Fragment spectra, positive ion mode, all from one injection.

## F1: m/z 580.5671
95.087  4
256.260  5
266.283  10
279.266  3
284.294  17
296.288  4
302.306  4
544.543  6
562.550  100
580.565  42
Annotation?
Tentative composition C37H74NO3+. A better scan would help confirm this. RT = 11.9 min

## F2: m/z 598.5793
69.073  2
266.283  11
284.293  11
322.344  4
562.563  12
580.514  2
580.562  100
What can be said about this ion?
Tentative composition C37H76NO4+. A better scan would help confirm this. RT = 12.1 min

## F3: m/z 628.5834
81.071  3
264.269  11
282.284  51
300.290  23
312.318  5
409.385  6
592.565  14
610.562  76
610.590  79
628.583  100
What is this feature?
Ion formula C38H78NO5+; adduct and structure open. RT = 12.0 min

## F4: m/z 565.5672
281.290  9
281.302  12
282.280  63 = C18H36NO+
284.285  5
299.304  8 = C18H39N2O+
309.329  37 = C20H41N2+
310.313  60
327.328  13
327.347  10
565.564  100 = C36H73N2O2+ precursor
What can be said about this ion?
Tentative composition C36H73N2O2+. This spectrum alone may not be enough to confirm it. Confidence 0.77. RT = 12.1 min.
Ranked candidates for C36H72N2O2 [M+H]+: N-[2-(hexadecanoylamino)ethyl]octadecanamide, CCCCCCCCCCCCCCCCCC(=O)NCCNC(=O)CCCCCCCCCCCCCCC: 0.11; CCCCCCCCCCCCCCCC(=O)NCCN(CC)C(=O)CCCCCCCCCCCCCCC (in silico): 0.05; other: 0.84

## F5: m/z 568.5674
60.048  3
81.073  5
252.268  4
256.265  17 = C16H34NO+
294.318  7
294.332  4
312.324  21
326.347  8
550.552  100 = C36H72NO2+
568.564  44 = C36H74NO3+ precursor
What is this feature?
Tentatively the lipid Cer 36:0;O2 (C36H73NO3, [M+H]+). A better scan would help confirm this. Confidence 0.60. RT = 12.0 min

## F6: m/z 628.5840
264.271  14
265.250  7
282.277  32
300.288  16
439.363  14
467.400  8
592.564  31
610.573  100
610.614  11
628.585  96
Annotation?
Tentative composition C38H78NO5+. A better scan would help confirm this. RT = 12.0 min

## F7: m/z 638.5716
93.072  5
95.086  4
100.113  9
270.274  4
339.293  27 = C24H37N+•
339.342  5
382.389  12
603.511  6
603.535  100 = C39H71O4+
620.622  100
What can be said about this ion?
Ion formula C39H76NO5+; adduct and structure open. Confidence 1.00. RT = 11.9 min

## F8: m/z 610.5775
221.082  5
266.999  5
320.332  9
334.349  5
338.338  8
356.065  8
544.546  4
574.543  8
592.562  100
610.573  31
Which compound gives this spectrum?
Tentative composition C38H76NO4+. A better scan would help confirm this. RT = 11.9 min

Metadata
Source given for the study: unidentified soil organisms
Mass spectrometer: TripleTOF 5600
Material: soil
Method: positive mode, TripleTOF 5600
Data set: Nitrogen deposition soil samples
Accession: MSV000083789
